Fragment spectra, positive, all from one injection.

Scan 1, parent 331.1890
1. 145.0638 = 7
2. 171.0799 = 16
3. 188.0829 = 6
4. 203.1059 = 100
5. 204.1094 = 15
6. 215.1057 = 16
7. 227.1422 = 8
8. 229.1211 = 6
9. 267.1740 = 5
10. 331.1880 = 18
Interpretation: Tentatively 15-Hydroxy-7-oxodehydroabietic acid, CC(C)(O)c1ccc2c(c1)C(=O)CC1C(C)(C(=O)O)CCCC21C (C20H26O4, [M+H]+). Likely class: Prenol lipids. It comes off at 277 s.
Candidates for C20H26O4 [M+H]+, with the chance of each: 15-Hydroxy-7-oxodehydroabietic acid, CC(C)(O)c1ccc2c(c1)C(=O)CC1C(C)(C(=O)O)CCCC21C, p=60% | something else, p=40%
Fragment ions: 145.0638: C10H9O+ | 171.0799: C12H11O+ | 203.1059: C13H15O2+ | 215.1057: C14H15O2+ | 227.1422: C16H19O+ | 229.1211: C15H17O2+ | 267.1740: C19H23O+ loss of CH2O2 + H2O | 331.1880: precursor

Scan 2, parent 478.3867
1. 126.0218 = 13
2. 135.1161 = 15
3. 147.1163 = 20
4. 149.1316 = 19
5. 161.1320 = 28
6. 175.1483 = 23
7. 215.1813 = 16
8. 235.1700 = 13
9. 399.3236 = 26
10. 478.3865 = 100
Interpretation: Best ion formula, uncertain: C29H52NO4+. A better scan would help confirm this. It comes off at 283 s.
Candidates for C29H52NO4 [M]+, with the chance of each: CC(CCC(=O)OCC[N+](C)(C)C)C1CCC2C3C(O)CC4CC(O)CCC4(C)C3CCC12C (in silico), p=5% | CC(CCC(=O)OCC[N+](C)(C)C)C1CCC2C3CC(O)C4CC(O)CCC4(C)C3CCC12C (in silico), p=5% | something else, p=90%
Fragment ions: 135.1161: C10H15+ | 147.1163: C11H15+ | 149.1316: C11H17+ | 161.1320: C12H17+ | 175.1483: C13H19+ | 215.1813: C16H23+ | 235.1700: C15H23O2+ | 399.3236: C27H43O2+ loss of C2H9NO2 | 478.3865: precursor

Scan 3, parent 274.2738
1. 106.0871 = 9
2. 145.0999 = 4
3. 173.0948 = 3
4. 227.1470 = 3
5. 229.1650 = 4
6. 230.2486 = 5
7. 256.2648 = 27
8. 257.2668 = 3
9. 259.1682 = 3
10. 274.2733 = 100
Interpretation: C16H36NO2+; most likely C16H35NO2 as [M+H]+. No structure assigned. It comes off at 285 s.
Candidates, with the chance of each: Palmitic acid, CCCCCCCCCCCCCCCC(=O)O as [M+NH4]+, p=11% | Lauryldiethanolamine, CCCCCCCCCCCCN(CCO)CCO as [M+H]+, p=3% | something else, p=86%
Fragment ions: 106.0871: C4H12NO2+ | 230.2486: C14H32NO+ loss of C2H4O | 256.2648: C16H34NO+ loss of H2O | 274.2733: precursor

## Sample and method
Source given for the study: animalia
Mass spectrometer: maXis
Preparation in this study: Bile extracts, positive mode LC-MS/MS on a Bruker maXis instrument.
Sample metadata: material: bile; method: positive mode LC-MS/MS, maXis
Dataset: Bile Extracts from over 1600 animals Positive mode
Keywords: Bile Acids, Animals, Bile Salts
